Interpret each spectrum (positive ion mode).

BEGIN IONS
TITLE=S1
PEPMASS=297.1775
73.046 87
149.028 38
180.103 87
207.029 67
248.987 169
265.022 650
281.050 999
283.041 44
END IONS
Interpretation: Reads as siloxane background ion. (p = 0.95). Retention 4.4 min.

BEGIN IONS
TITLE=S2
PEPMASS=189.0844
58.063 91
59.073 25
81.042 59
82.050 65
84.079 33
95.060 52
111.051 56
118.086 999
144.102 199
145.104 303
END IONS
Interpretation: Small ions: 118.086 C5H12NO2+, 58.063 C3H8N+. Retention 4.4 min.

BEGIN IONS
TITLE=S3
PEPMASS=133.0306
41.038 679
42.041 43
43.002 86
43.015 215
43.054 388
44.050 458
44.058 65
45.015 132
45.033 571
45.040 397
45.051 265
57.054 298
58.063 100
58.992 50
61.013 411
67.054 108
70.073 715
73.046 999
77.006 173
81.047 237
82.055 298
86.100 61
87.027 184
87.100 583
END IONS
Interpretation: Composition C5H9O2S+; not identified further. This ion alone may not settle the call. Some main peaks are unassigned, so the spectrum may be mixed. Retention 4.4 min.

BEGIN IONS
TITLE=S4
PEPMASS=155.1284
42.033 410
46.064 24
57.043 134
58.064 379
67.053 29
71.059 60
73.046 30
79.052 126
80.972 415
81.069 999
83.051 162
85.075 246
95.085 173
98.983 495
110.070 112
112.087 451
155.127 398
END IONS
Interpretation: Precursor loses C2H7N to 110.070. Main product ions: 112.087 C5H10N3+, 85.075 C4H9N2+, 58.064 C3H8N+, 42.033 C2H4N+. Ion C7H15N4+, likely [M+H]+ of C7H14N4; structure open. (p = 0.85). Retention 4.4 min.
Ranked candidates for C7H14N4 [M+H]+: 1,3,6,8-tetrazatricyclo[4.3.1.13,8]undecane, C1CN2CN3CN1CN(C2)C3 0.15; CN1CN2CC(=N)CN(C1)C2 (in silico) 0.07; 2-methyl-1,3,5,7-tetrazatricyclo[3.3.1.13,7]decane, CC1N2CN3CN(C2)CN1C3 0.05; something else 0.73

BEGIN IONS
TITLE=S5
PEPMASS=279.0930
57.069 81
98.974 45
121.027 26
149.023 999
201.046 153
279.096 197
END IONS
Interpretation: Precursor loses C6H6 to 201.046. Composition C18H16OP+; not identified further. Some main peaks are unassigned, so the spectrum may be mixed. Retention 4.4 min.

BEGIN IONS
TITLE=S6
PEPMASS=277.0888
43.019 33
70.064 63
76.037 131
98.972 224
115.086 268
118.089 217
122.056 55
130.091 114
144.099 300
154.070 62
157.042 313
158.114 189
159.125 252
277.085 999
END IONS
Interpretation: Small ions: 115.086 C5H11N2O+, 76.037 C2H6NO2+, 70.064 C4H8N+, 43.019 C2H3O+. Retention 4.4 min.

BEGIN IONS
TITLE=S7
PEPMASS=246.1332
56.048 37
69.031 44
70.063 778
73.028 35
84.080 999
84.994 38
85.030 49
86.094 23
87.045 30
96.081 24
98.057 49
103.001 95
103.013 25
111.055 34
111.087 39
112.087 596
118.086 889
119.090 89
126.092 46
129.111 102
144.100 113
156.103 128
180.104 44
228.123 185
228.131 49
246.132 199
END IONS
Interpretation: Precursor loses H2O to 228.123, C6H10O5 to 84.080. Composition C11H20NO5+; not identified further. This scan alone may not settle the call. (p = 0.97). Retention 4.4 min.

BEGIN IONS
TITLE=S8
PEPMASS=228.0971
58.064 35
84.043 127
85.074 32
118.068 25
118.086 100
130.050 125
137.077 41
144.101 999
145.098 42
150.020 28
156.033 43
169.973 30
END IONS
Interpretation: Tentative formulas, best first: C9H14N3O4+ 0.76. The first would be C9H13N3O4 as [M+H]+. If C9H14N3O4+: main product ions: 144.101 C7H14NO2+, 130.050 C5H8NO3+, 118.086 C5H12NO2+, 84.043 C4H6NO+. Retention 4.4 min.

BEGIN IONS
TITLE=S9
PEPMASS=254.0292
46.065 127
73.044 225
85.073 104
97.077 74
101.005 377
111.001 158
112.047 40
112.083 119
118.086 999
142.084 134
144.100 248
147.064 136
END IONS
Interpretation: Small ions: 46.065 C2H8N+. Tentative formulas, best first: C11H12NO2S2+ 0.24. Retention 4.5 min.

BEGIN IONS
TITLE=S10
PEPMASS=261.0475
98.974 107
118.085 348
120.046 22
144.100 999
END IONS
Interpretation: Composition C7H14KN2O6+; not identified further. This ion alone may not settle the call. Some main peaks are unassigned, so the spectrum may be mixed. Retention 4.5 min.

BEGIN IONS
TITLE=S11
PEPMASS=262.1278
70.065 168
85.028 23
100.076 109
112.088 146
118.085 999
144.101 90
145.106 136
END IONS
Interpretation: Precursor loses C6H10O5 to 100.076. Peaks explained: 118.085 C5H12NO2+, 70.065 C4H8N+. Ion formula probably C11H20NO6+. (p = 0.77). Retention 4.5 min.

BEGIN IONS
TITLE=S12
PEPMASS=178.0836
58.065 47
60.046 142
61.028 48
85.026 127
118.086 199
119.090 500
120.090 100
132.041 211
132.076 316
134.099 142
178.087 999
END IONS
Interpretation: Precursor loses C2H6O to 132.041. Composition C10H12NO2+; not identified further. This scan alone may not settle the call. Retention 4.5 min.

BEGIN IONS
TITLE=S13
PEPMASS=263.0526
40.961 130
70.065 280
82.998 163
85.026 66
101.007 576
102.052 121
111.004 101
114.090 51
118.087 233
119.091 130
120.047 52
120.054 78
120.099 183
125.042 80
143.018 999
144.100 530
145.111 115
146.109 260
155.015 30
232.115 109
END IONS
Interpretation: Small ions: 118.087 C5H12NO2+, 102.052 C4H8NO2+, 70.065 C4H8N+. Retention 4.5 min.

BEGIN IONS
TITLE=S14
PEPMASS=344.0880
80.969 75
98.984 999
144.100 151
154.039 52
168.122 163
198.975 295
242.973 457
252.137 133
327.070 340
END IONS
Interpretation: Composition C15H19ClNO6+; not identified further. This ion alone may not settle the call. Some main peaks are unassigned, so the spectrum may be mixed. Retention 4.5 min.

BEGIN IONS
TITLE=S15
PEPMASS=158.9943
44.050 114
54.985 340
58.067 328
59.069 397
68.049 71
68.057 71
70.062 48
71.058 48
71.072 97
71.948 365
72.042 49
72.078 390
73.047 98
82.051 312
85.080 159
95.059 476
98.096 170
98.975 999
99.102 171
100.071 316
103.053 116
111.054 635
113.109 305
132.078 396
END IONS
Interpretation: No confident match or formula. Retention 4.5 min.

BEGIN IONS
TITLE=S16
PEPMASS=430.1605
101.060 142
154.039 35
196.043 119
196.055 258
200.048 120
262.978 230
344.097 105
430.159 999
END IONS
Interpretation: Tentative formulas, best first: C20H29ClNO7+ 0.08; C19H29NO8P+ 0.08. Retention 4.5 min.

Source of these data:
Study design: Metabolites in vinegar were profiled by UPLC-QTOF-MS.
Preparation in this study: UPLC-QTOF-MS of vinegar, positive mode.
Method: positive mode UPLC-QTOF
Run type: pooled QC
Title: Analysis of metabolites in vinegar using UPLC-Qtof-MS
Repository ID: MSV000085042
